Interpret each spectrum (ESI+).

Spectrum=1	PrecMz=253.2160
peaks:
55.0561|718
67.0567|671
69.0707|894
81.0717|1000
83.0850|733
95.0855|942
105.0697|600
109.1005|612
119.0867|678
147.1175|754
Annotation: Ion formula C16H29O2+; adduct and structure open. (p = 1.00). It comes off at 435 s.
Peak assignments: 69.0707 = C5H9+; 83.0850 = C6H11+; 95.0855 = C7H11+; 105.0697 = C8H9+; 109.1005 = C8H13+; 119.0867 = C9H11+

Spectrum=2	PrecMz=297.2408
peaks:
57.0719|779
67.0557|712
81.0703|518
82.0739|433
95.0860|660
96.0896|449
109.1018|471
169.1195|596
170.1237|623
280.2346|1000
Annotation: Tentative composition C18H33O3+. Much of the strong signal is not assigned to this ion. It comes off at 435 s.

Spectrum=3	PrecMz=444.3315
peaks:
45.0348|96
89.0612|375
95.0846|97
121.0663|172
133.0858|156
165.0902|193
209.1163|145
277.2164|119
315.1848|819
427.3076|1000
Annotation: Likely CC(C)(C)CC(C)(C)c1ccc(OCCOCCOCCOCCOCCO)cc1 (C24H42O6, [M+NH4]+). Class: Benzene and substituted derivatives. (p = 0.72). It comes off at 435 s.
Chance of each structure for C24H42O6 [M+NH4]+: CC(C)(C)CC(C)(C)c1ccc(OCCOCCOCCOCCOCCO)cc1 0.72; CCCCCC(C)(C)c1ccc(OCCOCCOCCOCCOCCO)cc1 0.03; other 0.25
Peak assignments: 45.0348 = C2H5O+; 95.0846 = C7H11+; 165.0902 = C10H13O2+; 209.1163 = C12H17O3+; 427.3076 = C24H43O6+ (NH3 lost)

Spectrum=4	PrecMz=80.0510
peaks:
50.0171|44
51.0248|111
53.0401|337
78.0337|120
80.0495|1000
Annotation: Mass differences fit HCN to 53.0401. Low-mass fragments fit 78.0337 C5H4N+. It comes off at 436 s.

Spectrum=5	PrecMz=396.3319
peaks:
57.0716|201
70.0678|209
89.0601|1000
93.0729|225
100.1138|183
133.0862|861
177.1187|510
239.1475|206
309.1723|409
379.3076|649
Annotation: Tentative composition C20H46NO6+. (p = 0.61). It comes off at 436 s.
Chance of each structure for C20H42O6 [M+NH4]+: 2-[2-[2-[2-(2-decoxyethoxy)ethoxy]ethoxy]ethoxy]ethanol, CCCCCCCCCCOCCOCCOCCOCCOCCO 0.30; other 0.70
Peak assignments: 89.0601 = C4H9O2+; 133.0862 = C6H13O3+; 239.1475 = C10H23O6+; 379.3076 = C20H43O6+ (NH3 lost)

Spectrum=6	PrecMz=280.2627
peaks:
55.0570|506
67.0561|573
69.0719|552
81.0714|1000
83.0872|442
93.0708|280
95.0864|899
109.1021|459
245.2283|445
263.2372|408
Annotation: Ion formula C18H34NO+; adduct and structure open. Class: Fatty Acyls. (p = 1.00). It comes off at 436 s.
Peak assignments: 81.0714 = C6H9+; 93.0708 = C7H9+; 95.0864 = C7H11+; 109.1021 = C8H13+; 245.2283 = C18H29+ (H2O + NH3 lost); 263.2372 = C18H31O+ (NH3 lost)

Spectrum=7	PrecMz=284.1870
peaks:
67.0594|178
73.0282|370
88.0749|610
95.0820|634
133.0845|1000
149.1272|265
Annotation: Low-mass fragments fit 88.0749 C4H10NO+, 73.0282 C3H5O2+. It comes off at 437 s.

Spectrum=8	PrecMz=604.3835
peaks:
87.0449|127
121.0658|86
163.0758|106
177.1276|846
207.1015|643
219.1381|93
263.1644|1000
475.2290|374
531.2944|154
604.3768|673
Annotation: Tentative formulas, best first: C34H54NO8+, score 0.27. Low-mass fragments fit 121.0658 C8H9O+, 87.0449 C4H7O2+. It comes off at 437 s.

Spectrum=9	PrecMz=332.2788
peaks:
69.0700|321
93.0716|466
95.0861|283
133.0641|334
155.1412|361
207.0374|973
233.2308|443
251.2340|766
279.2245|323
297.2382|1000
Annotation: Low-mass fragments fit 95.0861 C7H11+, 69.0700 C5H9+. It comes off at 438 s.

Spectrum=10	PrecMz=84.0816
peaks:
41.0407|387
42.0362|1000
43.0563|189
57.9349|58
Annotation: Ion formula C5H10N+; adduct and structure open. A better scan would help confirm this. Much of the strong signal is not assigned to this ion. It comes off at 438 s.

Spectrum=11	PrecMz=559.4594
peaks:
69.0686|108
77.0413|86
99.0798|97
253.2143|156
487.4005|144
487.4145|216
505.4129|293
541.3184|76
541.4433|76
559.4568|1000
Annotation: C32H63O7+; most likely C32H62O7 as [M+H]+. No structure assigned. A better scan would help confirm this. (p = 0.72). It comes off at 438 s.
Peak assignments: 69.0686 = C5H9+; 99.0798 = C6H11O+; 253.2143 = C16H29O2+; 487.4005 = C28H55O6+ (C4H8O lost); 487.4145 = C32H55O3+ (H8O4 lost); 505.4129 = C28H57O7+ (C4H6 lost); 541.4433 = C32H61O6+ (H2O lost); 559.4568 = C32H63O7+ precursor

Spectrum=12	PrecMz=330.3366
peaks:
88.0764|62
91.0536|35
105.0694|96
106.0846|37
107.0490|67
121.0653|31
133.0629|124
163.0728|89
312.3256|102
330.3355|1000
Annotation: Tentative composition C20H44NO2+. It comes off at 439 s.

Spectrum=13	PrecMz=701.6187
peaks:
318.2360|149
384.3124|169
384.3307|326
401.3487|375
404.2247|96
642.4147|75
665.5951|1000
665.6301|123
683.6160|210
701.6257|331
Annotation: Tentatively CCCCCCC(O)CCCCCCCCCCC(=O)NCc1cccc(CNC(=O)CCCCCCCCCCC(O)CCCCCC)c1 or a related isomer (C44H80N2O4, [M+H]+). (p = 0.52). It comes off at 439 s.
Chance of each structure for C44H80N2O4 [M+H]+: CCCCCCC(O)CCCCCCCCCCC(=O)NCc1cccc(CNC(=O)CCCCCCCCCCC(O)CCCCCC)c1 0.52; CCCCCCC(O)CCCCCCCCCCC(=O)NCc1ccc(CNC(=O)CCCCCCCCCCC(O)CCCCCC)cc1 0.05; other 0.43
Peak assignments: 384.3124 = C22H42NO4+; 665.5951 = C44H77N2O2+ (2 H2O lost); 701.6257 = C44H81N2O4+ precursor

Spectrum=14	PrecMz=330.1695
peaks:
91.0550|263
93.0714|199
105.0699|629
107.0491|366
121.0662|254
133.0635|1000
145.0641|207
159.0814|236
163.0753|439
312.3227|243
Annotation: Tentatively c1cc(OCC2CO2)ccc1Cc1ccc(OCC2CO2)cc1 or a related isomer (C19H20O4, [M+NH4]+). (p = 0.55). It comes off at 440 s.
Chance of each structure for C19H20O4 [M+NH4]+: c1cc(OCC2CO2)ccc1Cc1ccc(OCC2CO2)cc1 0.30; c1ccc(OCC2CO2)c(Cc2ccccc2OCC2CO2)c1 0.12; c1ccc(OCC2CO2)c(Cc2ccc(OCC3CO3)cc2)c1 0.07; other 0.51
Peak assignments: 91.0550 = C7H7+; 105.0699 = C8H9+; 107.0491 = C7H7O+; 121.0662 = C8H9O+; 133.0635 = C9H9O+; 145.0641 = C10H9O+; 159.0814 = C11H11O+; 163.0753 = C10H11O2+

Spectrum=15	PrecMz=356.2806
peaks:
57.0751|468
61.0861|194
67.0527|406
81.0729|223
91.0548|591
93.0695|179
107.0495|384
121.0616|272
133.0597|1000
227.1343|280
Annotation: Tentative composition C20H38NO4+. A better scan would help confirm this. It comes off at 440 s.

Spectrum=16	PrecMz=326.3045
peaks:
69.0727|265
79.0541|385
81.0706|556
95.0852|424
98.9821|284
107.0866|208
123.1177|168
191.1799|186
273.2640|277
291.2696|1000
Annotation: Ion formula C20H40NO2+; adduct and structure open. A better scan would help confirm this. (p = 0.95). It comes off at 441 s.
Peak assignments: 79.0541 = C6H7+; 81.0706 = C6H9+; 95.0852 = C7H11+; 107.0866 = C8H11+; 123.1177 = C9H15+; 291.2696 = C20H35O+ (H2O + NH3 lost)

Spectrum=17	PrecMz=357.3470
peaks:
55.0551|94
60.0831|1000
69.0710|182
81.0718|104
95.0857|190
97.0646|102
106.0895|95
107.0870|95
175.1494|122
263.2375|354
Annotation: Low-mass fragments fit 107.0870 C8H11+, 95.0857 C7H11+, 69.0710 C5H9+, 55.0551 C4H7+. It comes off at 441 s.

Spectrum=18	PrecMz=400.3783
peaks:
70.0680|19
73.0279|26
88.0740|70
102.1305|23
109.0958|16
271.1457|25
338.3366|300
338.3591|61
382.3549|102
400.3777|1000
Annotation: Tentative composition C24H50NO3+. A better scan would help confirm this. It comes off at 441 s.

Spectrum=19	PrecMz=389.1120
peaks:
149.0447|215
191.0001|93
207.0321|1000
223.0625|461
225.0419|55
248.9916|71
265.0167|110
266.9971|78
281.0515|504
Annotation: Reads as siloxane background ion. (p = 0.95). It comes off at 442 s.

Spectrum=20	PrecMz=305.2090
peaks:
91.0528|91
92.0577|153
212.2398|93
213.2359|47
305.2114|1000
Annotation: Ion formula C17H30NaO3+; adduct and structure open. This ion alone may not settle the call. It comes off at 443 s.

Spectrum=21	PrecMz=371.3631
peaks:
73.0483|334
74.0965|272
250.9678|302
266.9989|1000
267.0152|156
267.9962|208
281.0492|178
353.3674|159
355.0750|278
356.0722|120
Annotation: Reads as siloxane background ion. A better scan would help confirm this. (p = 0.93). It comes off at 443 s.

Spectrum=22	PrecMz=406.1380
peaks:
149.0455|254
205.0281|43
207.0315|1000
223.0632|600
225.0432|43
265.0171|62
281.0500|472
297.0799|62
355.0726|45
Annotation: Reads as siloxane background ion. (p = 0.95). It comes off at 443 s.

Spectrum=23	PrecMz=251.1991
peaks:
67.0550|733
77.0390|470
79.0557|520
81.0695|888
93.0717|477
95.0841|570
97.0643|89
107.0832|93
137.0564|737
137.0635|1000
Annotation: Low-mass fragments fit 77.0390 C6H5+, 67.0550 C5H7+. It comes off at 444 s.

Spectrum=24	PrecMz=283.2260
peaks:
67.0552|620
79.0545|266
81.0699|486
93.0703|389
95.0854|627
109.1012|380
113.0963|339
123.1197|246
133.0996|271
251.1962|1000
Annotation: C17H31O3+; most likely C17H30O3 as [M+H]+. No structure assigned. (p = 0.89). It comes off at 444 s.
Peak assignments: 67.0552 = C5H7+; 79.0545 = C6H7+; 81.0699 = C6H9+; 93.0703 = C7H9+; 95.0854 = C7H11+; 109.1012 = C8H13+; 113.0963 = C7H13O+

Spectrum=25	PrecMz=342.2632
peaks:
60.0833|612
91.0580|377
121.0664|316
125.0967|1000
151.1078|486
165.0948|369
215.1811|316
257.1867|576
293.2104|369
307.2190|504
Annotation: Tentative composition C19H36NO4+. It comes off at 444 s.

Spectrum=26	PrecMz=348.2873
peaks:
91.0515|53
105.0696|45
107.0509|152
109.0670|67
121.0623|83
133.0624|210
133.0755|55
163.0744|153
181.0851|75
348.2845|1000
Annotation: Tentative composition C20H39NNaO2+. This ion alone may not settle the call. It comes off at 444 s.

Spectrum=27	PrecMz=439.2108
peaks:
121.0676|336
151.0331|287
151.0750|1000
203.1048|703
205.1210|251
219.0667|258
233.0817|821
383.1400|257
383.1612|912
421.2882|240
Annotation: Tentative composition C26H31O6+. It comes off at 445 s.

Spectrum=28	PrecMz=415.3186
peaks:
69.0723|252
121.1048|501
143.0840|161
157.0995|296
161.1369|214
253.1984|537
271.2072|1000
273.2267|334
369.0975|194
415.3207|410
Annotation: Tentatively diosgenin, CC1CCC2(OC1)OC1CC3C4CC=C5CC(O)CCC5(C)C4CCC3(C)C1C2C or a related isomer (C27H42O3, [M+H]+). It comes off at 445 s.

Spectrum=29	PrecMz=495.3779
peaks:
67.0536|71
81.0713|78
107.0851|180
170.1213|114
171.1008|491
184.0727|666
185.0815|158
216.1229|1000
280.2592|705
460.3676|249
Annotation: Low-mass fragments fit 81.0713 C6H9+. It comes off at 445 s.

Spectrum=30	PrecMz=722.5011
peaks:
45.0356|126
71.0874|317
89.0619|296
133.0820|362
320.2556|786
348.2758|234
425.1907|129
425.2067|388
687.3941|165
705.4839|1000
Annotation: Tentative composition C37H72NO12+. A better scan would help confirm this. (p = 0.76). It comes off at 445 s.
Peak assignments: 348.2758 = C18H38NO5+; 705.4839 = C37H69O12+ (NH3 lost)

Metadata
Source given for the study: unidentified soil organisms
Mass spectrometer: TripleTOF 5600
Run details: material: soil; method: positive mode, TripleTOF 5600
Dataset: Nitrogen deposition soil samples
Tags: untargeted soil metabolomics
